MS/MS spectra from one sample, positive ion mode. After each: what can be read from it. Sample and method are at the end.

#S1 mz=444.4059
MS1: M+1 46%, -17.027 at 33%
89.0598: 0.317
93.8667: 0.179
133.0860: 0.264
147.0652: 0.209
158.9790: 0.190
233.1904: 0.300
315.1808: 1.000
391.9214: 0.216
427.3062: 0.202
Ion formula probably C26H54NO4+. This spectrum alone may not be enough to confirm it. Retention 4.2 min. Collision energy 35.

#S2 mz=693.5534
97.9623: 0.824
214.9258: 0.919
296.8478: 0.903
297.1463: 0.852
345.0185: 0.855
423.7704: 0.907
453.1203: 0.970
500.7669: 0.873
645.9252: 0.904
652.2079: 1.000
Composition C39H73N4O6+; not identified further. This scan alone may not settle the call. Retention 4.3 min. Collision energy 35.

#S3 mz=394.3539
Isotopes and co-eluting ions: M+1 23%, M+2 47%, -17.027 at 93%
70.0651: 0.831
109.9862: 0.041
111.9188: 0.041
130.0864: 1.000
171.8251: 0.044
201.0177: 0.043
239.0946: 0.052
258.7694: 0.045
Small ions: 130.0864 C6H12NO2+, 70.0651 C4H8N+. Possible markers: 70.0651 (proline immonium). Retention 4.2 min. Collision energy 35.

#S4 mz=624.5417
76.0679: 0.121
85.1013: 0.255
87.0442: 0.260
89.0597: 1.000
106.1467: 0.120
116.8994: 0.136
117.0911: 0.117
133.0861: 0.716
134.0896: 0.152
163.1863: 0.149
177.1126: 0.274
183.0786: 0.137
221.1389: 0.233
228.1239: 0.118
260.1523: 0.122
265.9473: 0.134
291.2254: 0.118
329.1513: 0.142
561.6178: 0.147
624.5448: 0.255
Likely formula C34H70O8 ([M+NH4]+, ion C34H74NO8+). Confidence 0.85. The spectrum may be mixed. Retention 4.2 min. Collision energy 35.
Assigned peaks: 85.1013 = C6H13+; 87.0442 = C4H7O2+; 117.0911 = C6H13O2+; 228.1239 = C11H18NO4+; 624.5448 = C34H74NO8+ precursor

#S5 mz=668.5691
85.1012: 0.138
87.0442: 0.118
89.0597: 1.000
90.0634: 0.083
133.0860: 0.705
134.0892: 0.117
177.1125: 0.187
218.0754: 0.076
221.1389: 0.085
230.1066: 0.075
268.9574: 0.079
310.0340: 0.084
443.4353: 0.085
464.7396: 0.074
Likely formula C36H74O9 ([M+NH4]+, ion C36H78NO9+). Confidence 0.83. The spectrum may be mixed. Retention 4.2 min. Collision energy 35.
Assigned peaks: 85.1012 = C6H13+; 87.0442 = C4H7O2+
Ranked candidates for C36H74O9 [M+NH4]+: 0.26 CCCCCCCCCCOCCOCCOCCOCCOCCOCCOCCOCCOCCCCCCCCCC; 0.07 CCCCCCCCCCCCCCCCCCCCOCCOCCOCCOCCOCCOCCOCCOCCO (in silico); 0.67 none of these

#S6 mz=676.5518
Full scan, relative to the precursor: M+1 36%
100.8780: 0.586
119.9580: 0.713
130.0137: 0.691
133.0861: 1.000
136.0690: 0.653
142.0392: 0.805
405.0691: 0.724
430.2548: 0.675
Ion formula probably C41H74NO6+. This scan alone may not settle the call. Some main peaks are unassigned, so the spectrum may be mixed. Retention 4.2 min. Collision energy 35.

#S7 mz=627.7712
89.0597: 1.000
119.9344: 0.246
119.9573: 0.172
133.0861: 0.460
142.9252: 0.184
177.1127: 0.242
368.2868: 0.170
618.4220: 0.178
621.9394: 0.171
Small ions: 89.0597 C4H9O2+. Possible markers: 89.0597 (polyethylene glycol unit). Retention 4.2 min. Collision energy 35.

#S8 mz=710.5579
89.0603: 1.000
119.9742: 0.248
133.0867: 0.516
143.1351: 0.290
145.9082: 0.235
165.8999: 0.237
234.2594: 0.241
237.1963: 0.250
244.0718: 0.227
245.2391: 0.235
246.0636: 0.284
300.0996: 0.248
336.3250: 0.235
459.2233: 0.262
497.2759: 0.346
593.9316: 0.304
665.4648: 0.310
Ion formula probably C41H76NO8+. Some main peaks are unassigned, so the spectrum may be mixed. The spectrum may be mixed. Retention 4.3 min. Collision energy 35.

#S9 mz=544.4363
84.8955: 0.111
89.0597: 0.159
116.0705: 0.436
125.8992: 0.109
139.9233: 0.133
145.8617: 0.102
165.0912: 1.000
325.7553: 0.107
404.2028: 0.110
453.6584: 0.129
Ion formula probably C34H58NO4+. Class: Prenol lipids. Confidence 0.84. Retention 4.2 min. Collision energy 35.
Assigned peaks: 116.0705 = C5H10NO2+; 165.0912 = C10H13O2+

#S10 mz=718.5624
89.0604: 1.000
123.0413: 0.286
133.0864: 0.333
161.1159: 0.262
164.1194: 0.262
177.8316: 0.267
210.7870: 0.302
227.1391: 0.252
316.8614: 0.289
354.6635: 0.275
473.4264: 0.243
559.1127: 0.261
Ion formula probably C41H77NNaO7+. This ion alone may not settle the call. The spectrum may be mixed. Retention 4.3 min. Collision energy 35.

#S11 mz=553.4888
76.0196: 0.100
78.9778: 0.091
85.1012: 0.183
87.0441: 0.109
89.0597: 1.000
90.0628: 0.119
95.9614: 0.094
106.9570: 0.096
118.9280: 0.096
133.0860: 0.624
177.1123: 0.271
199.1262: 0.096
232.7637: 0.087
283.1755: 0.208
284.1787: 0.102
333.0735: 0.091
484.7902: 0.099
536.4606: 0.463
Tentatively CCCCCCCCCCCCCCCCCCOCCOCCOCCOCCOCCOCCO or a related isomer (C30H62O7, [M+NH4]+). The selected precursor is its M+1 isotope peak. Confidence 0.65. The spectrum may be mixed. Retention 4.2 min. Collision energy 35.

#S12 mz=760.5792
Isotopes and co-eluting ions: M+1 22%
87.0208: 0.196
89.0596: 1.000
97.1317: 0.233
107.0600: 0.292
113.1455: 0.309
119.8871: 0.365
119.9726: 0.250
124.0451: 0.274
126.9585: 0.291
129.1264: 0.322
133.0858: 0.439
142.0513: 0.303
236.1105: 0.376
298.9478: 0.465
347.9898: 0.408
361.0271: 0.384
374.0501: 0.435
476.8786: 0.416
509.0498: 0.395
Small ions: 107.0600 C6H7N2+, 89.0596 C4H9O2+. Possible markers: 89.0596 (polyethylene glycol unit). Retention 4.3 min. Collision energy 35.

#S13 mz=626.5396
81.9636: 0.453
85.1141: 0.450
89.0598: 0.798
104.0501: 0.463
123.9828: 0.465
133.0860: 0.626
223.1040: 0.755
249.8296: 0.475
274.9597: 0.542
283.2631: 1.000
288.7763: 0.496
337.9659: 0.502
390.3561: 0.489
Composition C37H72NO6+; not identified further. This scan alone may not settle the call. The spectrum may be mixed. Retention 4.3 min. Collision energy 35.

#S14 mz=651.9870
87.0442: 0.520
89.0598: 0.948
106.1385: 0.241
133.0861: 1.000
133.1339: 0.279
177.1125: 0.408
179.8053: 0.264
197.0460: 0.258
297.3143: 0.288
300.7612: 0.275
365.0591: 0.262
Small ions: 133.1339 C6H17N2O+, 89.0598 C4H9O2+, 87.0442 C4H7O2+. Possible markers: 89.0598 (polyethylene glycol unit). The spectrum may be mixed. Retention 4.3 min. Collision energy 35.

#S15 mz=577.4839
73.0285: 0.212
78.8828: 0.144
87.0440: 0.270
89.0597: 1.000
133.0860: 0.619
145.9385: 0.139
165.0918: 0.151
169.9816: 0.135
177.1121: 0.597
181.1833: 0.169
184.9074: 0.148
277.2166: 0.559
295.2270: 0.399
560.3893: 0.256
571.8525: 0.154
Small ions: 89.0597 C4H9O2+, 87.0440 C4H7O2+, 73.0285 C3H5O2+. Possible markers: 89.0597 (polyethylene glycol unit). The spectrum may be mixed. Retention 4.2 min. Collision energy 35.

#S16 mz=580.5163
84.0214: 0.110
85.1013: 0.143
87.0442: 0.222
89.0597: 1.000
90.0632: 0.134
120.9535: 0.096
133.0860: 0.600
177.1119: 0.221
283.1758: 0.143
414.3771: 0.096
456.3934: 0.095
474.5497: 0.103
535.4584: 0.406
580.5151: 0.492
Likely formula C32H66O7 ([M+NH4]+, ion C32H70NO7+). Confidence 0.82. The spectrum may be mixed. Retention 4.3 min. Collision energy 35.
Assigned peaks: 85.1013 = C6H13+; 87.0442 = C4H7O2+; 283.1758 = C12H27O7+; 535.4584 = C30H63O7+ (C2H7N lost); 580.5151 = C32H70NO7+ precursor
Ranked candidates for C32H66O7 [M+NH4]+: 0.16 CCCCCCCCCCCCCCCCCCCCOCCOCCOCCOCCOCCOCCO (in silico); 0.03 CCCCCCCCCCCCCCCCCCOCCOCCOCCOCCOCCOCCOCC; 0.81 none of these

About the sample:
Source: Homo sapiens
Acquired on: Obitrap ID-X Tribrid
Study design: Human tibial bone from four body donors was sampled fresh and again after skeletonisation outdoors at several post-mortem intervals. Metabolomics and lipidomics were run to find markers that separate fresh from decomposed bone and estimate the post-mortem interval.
Time: 2-10 days (fresh, pre-placement)
Decomposition stage: Fresh
Clinical group: deceased body donor
Material: tibial bone
Method: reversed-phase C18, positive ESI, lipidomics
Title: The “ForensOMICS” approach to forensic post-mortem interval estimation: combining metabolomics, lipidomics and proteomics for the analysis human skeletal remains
